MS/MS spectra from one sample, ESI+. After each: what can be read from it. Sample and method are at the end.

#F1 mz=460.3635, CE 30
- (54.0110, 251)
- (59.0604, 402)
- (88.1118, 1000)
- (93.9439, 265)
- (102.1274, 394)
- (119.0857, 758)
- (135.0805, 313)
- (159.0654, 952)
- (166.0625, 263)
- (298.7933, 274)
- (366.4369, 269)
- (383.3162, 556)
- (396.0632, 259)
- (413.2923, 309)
Ion formula probably C25H50NO6+. Confidence 0.80. The spectrum may be mixed. Eluted at 1093 s.
Peak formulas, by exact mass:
  166.0625: C9H10O3+•
  159.0654: C7H11O4+
  135.0805: C9H11O+
  119.0857: C9H11+

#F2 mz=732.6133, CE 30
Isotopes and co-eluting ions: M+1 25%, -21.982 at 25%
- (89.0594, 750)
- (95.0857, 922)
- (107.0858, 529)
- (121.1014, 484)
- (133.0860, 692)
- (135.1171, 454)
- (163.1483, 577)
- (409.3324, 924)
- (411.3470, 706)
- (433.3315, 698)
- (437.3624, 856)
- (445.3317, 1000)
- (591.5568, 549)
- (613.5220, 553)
Ion formula probably C45H82NO6+. A better scan would help confirm this. Confidence 0.88. Eluted at 1093 s.
Peak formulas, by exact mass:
  613.5220: C43H67NO+•
  445.3317: C28H45O4+
  437.3624: C27H49O4+
  433.3315: C27H45O4+
  411.3470: C25H47O4+
  163.1483: C12H19+
  135.1171: C10H15+
  121.1014: C9H13+
  107.0858: C8H11+
  95.0857: C7H11+

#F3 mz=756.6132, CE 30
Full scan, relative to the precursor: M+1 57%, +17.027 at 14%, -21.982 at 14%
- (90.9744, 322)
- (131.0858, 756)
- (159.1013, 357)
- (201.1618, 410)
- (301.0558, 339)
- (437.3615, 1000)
Ion formula probably C47H82NO6+. A better scan would help confirm this. Confidence 0.71. Eluted at 1094 s.
Peak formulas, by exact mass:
  437.3615: C27H49O4+
  159.1013: C8H15O3+
  131.0858: C10H11+

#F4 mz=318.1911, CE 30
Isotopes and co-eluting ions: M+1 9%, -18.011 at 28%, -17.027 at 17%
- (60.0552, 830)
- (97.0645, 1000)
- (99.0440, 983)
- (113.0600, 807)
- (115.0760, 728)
Ion formula probably C15H28NO6+. A better scan would help confirm this. Confidence 0.70. Eluted at 1094 s.
Peak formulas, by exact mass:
  115.0760: C6H11O2+
  113.0600: C6H9O2+
  99.0440: C5H7O2+
  97.0645: C6H9O+

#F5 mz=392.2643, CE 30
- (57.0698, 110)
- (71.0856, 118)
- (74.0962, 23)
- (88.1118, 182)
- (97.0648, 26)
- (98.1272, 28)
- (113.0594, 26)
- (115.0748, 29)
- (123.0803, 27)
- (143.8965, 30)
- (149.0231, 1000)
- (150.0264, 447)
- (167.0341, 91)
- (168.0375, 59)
Ion formula probably C19H38NO7+. This ion alone may not settle the call. Confidence 0.77. The spectrum may be mixed. Eluted at 1094 s.
Peak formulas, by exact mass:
  167.0341: C8H7O4+
  149.0231: C8H5O3+
  88.1118: C5H14N+
  71.0856: C5H11+
  57.0698: C4H9+

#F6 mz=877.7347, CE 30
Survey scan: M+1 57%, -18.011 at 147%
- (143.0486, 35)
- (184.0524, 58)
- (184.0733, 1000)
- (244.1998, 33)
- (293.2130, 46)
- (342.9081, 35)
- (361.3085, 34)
The ion is C49H102N2O8P+. A better scan would help confirm this. Confidence 0.95. Eluted at 1094 s.
Peak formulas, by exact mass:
  184.0733: C5H15NO4P+

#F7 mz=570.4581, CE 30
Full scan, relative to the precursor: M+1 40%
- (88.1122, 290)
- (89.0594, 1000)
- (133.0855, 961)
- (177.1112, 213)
The ion is C29H64NO9+. Class: Organooxygen compounds. A better scan would help confirm this. Confidence 0.95. Eluted at 1094 s.
Peak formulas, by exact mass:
  177.1112: C8H17O4+
  133.0855: C6H13O3+
  89.0594: C4H9O2+

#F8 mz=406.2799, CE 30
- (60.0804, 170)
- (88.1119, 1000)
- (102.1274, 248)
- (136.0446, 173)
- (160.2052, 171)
Ion formula probably C20H40NO7+. This ion alone may not settle the call. Confidence 0.61. The spectrum may be mixed. Eluted at 1094 s.
Peak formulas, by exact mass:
  102.1274: C6H16N+
  88.1119: C5H14N+
  60.0804: C3H10N+

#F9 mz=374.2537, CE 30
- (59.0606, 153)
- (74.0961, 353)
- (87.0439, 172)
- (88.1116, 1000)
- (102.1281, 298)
Ion formula probably C19H36NO6+. Confidence 0.57. The spectrum may be mixed. Eluted at 1094 s.
Peak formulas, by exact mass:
  102.1281: C6H16N+
  88.1116: C5H14N+
  87.0439: C4H7O2+
  74.0961: C4H12N+

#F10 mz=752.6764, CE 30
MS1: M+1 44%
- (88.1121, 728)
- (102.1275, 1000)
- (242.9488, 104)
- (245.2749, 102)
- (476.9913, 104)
Ion formula probably C46H90NO6+. Confidence 0.80. Eluted at 1094 s.

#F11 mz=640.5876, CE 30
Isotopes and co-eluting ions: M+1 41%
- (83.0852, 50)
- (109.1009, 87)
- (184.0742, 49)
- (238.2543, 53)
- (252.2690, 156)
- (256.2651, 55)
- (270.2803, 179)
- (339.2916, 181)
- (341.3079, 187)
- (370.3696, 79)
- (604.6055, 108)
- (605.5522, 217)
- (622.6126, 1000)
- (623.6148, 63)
The ion is C39H78NO5+. A better scan would help confirm this. Some main peaks are unassigned, so the spectrum may be mixed. Eluted at 1095 s.

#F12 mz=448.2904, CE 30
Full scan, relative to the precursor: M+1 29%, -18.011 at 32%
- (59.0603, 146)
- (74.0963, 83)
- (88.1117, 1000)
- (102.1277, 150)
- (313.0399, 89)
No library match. No confident formula. Small ions: 102.1277 C6H16N+, 88.1117 C5H14N+, 74.0963 C4H12N+, 59.0603 C2H7N2+. Eluted at 1095 s.

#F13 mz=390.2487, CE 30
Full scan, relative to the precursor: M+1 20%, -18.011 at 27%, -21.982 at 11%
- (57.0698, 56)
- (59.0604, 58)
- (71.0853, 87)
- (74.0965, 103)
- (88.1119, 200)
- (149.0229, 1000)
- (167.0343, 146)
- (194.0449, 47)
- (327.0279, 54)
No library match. No confident formula. Small ions: 88.1119 C5H14N+, 74.0965 C4H12N+, 71.0853 C5H11+, 59.0604 C2H7N2+, 57.0698 C4H9+. Eluted at 1095 s.

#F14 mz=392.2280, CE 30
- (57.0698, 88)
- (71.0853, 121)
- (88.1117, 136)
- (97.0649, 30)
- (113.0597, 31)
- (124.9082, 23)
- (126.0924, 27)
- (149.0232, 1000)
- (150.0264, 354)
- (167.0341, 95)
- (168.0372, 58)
Ion formula probably C18H34NO8+. This ion alone may not settle the call. Confidence 0.62. The spectrum may be mixed. Eluted at 1095 s.
Peak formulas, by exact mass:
  167.0341: C8H7O4+
  149.0232: C8H5O3+
  88.1117: C5H14N+
  71.0853: C5H11+
  57.0698: C4H9+

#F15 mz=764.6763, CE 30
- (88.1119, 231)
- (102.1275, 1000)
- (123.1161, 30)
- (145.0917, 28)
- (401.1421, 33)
Ion formula probably C47H90NO6+. Confidence 0.72. The spectrum may be mixed. Eluted at 1095 s.

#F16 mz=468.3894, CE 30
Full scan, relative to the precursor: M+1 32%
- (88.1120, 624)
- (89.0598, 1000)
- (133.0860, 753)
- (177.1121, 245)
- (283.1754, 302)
Ion formula probably C24H54NO7+. Confidence 0.54. Eluted at 1096 s.
Peak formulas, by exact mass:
  283.1754: C12H27O7+

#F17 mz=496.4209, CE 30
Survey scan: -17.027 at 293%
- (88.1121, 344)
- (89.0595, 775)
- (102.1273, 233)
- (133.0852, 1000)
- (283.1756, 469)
Ion formula probably C26H58NO7+. Confidence 0.56. Eluted at 1096 s.
Peak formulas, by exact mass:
  283.1756: C12H27O7+

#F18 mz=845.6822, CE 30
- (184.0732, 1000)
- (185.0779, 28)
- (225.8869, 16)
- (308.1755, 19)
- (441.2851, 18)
Likely the lipid PC 40:1 (C48H94NO8P, [M+H]+). What was isolated is the M+1 isotope of that ion. Confidence 0.80. The spectrum may be mixed. Eluted at 1096 s.

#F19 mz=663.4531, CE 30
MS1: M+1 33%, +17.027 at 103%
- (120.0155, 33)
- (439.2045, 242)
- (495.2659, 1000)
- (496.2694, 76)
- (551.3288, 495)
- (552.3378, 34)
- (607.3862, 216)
Likely Tris(2,4-di-tert-butylphenyl)phosphate, CC(C)(C)c1ccc(OP(=O)(Oc2ccc(C(C)(C)C)cc2C(C)(C)C)Oc2ccc(C(C)(C)C)cc2C(C)(C)C)c(C(C)(C)C)c1 (C42H63O4P, [M+H]+). Class: Organic phosphoric acids and derivatives. Confidence 0.82. Eluted at 1096 s.
Peak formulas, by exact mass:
  551.3288: C34H48O4P+
  495.2659: C30H40O4P+
Ranked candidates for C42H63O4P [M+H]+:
  Tris(2,4-di-tert-butylphenyl)phosphate, CC(C)(C)c1ccc(OP(=O)(Oc2ccc(C(C)(C)C)cc2C(C)(C)C)Oc2ccc(C(C)(C)C)cc2C(C)(C)C)c(C(C)(C)C)c1 0.82
  none of these 0.18

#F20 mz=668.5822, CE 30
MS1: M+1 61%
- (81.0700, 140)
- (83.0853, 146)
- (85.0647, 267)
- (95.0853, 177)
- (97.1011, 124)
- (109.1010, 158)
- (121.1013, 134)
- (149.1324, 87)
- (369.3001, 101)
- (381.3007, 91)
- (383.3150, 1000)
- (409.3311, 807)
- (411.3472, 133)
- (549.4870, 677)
Ion formula probably C40H78NO6+. Eluted at 1096 s.
Peak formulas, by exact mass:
  549.4870: C35H65O4+
  411.3472: C25H47O4+
  409.3311: C25H45O4+
  383.3150: C23H43O4+
  369.3001: C22H41O4+
  149.1324: C11H17+
  121.1013: C9H13+
  109.1010: C8H13+
  97.1011: C7H13+
  95.0853: C7H11+
  85.0647: C5H9O+
  83.0853: C6H11+
  81.0700: C6H9+

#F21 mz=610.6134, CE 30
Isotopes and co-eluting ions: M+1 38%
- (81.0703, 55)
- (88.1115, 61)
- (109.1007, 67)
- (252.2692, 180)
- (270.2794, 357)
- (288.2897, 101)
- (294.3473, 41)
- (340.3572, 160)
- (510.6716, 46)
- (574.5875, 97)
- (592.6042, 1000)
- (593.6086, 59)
The ion is C39H80NO3+. Eluted at 1096 s.

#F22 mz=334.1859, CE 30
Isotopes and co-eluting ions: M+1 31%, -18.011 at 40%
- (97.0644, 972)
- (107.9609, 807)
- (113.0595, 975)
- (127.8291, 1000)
The ion is C15H28NO7+. A better scan would help confirm this. Confidence 0.94. Eluted at 1097 s.
Peak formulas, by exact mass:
  113.0595: C6H9O2+
  97.0644: C6H9O+

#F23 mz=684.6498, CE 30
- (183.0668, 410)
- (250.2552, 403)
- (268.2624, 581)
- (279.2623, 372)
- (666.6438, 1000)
The ion is C42H86NO5+. The spectrum may be mixed. Eluted at 1097 s.

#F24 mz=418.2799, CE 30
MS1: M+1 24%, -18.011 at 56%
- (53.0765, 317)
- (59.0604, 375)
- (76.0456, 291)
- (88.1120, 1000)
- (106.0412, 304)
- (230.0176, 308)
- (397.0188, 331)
Ion formula probably C21H40NO7+. A better scan would help confirm this. Some main peaks are unassigned, so the spectrum may be mixed. Eluted at 1097 s.

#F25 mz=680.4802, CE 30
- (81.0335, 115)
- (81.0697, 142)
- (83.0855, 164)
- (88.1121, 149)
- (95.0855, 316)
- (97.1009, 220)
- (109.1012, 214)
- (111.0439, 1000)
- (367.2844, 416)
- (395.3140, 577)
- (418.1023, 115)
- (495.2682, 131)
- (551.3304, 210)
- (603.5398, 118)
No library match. No confident formula. Small ions: 111.0439 C6H7O2+, 109.1012 C8H13+, 97.1009 C7H13+, 95.0855 C7H11+, 88.1121 C5H14N+, 83.0855 C6H11+, 81.0697 C6H9+, 81.0335 C5H5O+. The spectrum may be mixed. Eluted at 1097 s.

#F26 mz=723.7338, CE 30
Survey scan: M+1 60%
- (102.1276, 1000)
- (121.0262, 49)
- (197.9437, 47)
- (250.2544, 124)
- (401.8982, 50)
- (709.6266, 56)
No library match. Ranked ion formulas (unconfirmed): C46H95N2O3+, score 0.27. Small ions: 102.1276 C6H16N+. Eluted at 1098 s.

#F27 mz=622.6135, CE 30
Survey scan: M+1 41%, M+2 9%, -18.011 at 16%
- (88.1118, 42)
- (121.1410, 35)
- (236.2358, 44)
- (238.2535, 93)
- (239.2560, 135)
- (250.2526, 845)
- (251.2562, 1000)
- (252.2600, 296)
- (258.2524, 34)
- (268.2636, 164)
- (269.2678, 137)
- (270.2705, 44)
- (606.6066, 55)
The ion is C40H80NO3+. A better scan would help confirm this. Some main peaks are unassigned, so the spectrum may be mixed. Eluted at 1098 s.

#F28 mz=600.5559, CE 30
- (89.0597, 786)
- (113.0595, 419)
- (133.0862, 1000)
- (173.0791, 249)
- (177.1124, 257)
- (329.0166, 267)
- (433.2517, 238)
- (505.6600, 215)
Ion formula probably C36H74NO5+. Confidence 0.63. The spectrum may be mixed. Eluted at 1098 s.
Peak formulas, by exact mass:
  113.0595: C6H9O2+

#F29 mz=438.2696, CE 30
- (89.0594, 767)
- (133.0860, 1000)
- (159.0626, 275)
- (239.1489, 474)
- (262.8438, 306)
Ion formula probably C20H40NO9+. This ion alone may not settle the call. Confidence 0.72. The spectrum may be mixed. Eluted at 1098 s.
Peak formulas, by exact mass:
  239.1489: C10H23O6+
  133.0860: C6H13O3+
  89.0594: C4H9O2+

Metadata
Organism or sample type: Caenorhabditis elegans
Instrument: Thermo Orbitrap ID-X Tribrid
Time: day 1 adult
Genotype: wild type
Material: whole worms (day 1 adults)
Medium: NGM plates with OP50, 51 mM NaCl
Method: positive mode lipidomics, C18
This injection: sample source: C.Elegans tissue
Project: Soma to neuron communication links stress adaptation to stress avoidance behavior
